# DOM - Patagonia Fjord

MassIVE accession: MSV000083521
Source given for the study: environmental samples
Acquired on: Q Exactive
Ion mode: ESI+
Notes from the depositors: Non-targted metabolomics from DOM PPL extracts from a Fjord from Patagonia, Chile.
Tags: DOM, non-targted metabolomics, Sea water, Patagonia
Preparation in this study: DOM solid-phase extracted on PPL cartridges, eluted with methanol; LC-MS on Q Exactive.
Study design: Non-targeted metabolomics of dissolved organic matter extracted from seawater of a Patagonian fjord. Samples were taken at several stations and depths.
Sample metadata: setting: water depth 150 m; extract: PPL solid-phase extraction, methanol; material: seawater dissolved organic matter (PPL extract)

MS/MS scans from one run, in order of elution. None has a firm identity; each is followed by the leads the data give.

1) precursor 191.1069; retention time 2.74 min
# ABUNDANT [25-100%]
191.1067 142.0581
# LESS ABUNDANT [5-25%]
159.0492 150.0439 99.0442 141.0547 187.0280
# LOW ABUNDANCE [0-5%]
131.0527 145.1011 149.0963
Ion formula probably C12H15O2+.

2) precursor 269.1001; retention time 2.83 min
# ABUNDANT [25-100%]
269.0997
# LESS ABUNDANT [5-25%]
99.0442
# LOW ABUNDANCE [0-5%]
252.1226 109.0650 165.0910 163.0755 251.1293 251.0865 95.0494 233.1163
Ion formula probably C11H18NaO6+. The call may need more than this one scan.

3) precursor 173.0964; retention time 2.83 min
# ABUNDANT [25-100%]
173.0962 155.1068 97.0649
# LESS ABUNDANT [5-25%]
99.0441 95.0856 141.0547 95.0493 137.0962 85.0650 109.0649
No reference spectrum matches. Formula: undetermined. Mass differences fit C6H6 to 95.0493. By mass alone: 95.0856 C7H11+, 95.0493 C6H7O+.
